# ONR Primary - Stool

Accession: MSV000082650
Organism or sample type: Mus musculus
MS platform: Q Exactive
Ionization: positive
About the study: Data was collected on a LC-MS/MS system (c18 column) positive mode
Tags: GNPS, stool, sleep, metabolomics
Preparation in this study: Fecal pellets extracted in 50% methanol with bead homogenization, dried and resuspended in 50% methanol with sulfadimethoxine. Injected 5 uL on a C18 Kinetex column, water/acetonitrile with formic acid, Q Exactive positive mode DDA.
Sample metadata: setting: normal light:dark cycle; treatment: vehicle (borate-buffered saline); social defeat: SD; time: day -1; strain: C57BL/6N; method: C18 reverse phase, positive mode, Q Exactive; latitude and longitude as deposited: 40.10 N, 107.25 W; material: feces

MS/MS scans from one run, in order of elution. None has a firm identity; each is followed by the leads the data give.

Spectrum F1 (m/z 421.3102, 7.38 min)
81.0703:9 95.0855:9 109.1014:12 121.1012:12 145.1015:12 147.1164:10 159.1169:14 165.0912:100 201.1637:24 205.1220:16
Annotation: Best ion formula, uncertain: C29H41O2+.
Chance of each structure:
- CC(C)=CCCC(C)=CC=CC(C)=CC=CC1(C)CCc2c(C)c(O)c(C)c(C)c2O1 as [M+H]+: 0.19
- COc1cc(C)c(OC)c(CC=C(C)CC(O)C=C(C)CCC=C(C)C(O)CC=C(C)C)c1 as [M+H-2H2O]+ (in silico): 0.05
- CC(=CCCC(C)=CCCC1(C)CCc2c(C)c(O)c(C)c(C)c2O1)CCC=C(CO)CO as [M+H-2H2O]+: 0.03
- not listed: 0.73
Fragment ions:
- 81.0703 = C6H9+
- 95.0855 = C7H11+
- 109.1014 = C8H13+
- 121.1012 = C9H13+
- 145.1015 = C11H13+
- 147.1164 = C11H15+
- 159.1169 = C12H15+
- 165.0912 = C10H13O2+
- 201.1637 = C15H21+
- 205.1220 = C13H17O2+

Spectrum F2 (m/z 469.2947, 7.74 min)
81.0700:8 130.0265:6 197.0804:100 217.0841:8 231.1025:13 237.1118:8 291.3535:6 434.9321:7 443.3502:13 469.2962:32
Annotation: Best ion formula, uncertain: C29H41O5+.
Fragment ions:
- 81.0700 = C6H9+
- 197.0804 = C10H13O4+
- 231.1025 = C14H15O3+
- 237.1118 = C13H17O4+
- 469.2962 = C29H41O5+ (precursor)

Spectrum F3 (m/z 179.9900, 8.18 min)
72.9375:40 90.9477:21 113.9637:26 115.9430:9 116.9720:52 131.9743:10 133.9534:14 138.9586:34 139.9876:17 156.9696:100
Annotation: Likely inorganic or metal-containing ion.

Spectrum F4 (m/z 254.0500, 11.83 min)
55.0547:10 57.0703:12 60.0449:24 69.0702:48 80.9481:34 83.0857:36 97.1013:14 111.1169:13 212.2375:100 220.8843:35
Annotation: Low-mass fragments fit 69.0702 C5H9+, 60.0449 C2H6NO+, 57.0703 C4H9+, 55.0547 C4H7+.

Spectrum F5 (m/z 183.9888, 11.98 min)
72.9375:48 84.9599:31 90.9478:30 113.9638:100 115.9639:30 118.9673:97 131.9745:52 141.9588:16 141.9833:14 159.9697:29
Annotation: Likely inorganic or metal-containing ion.
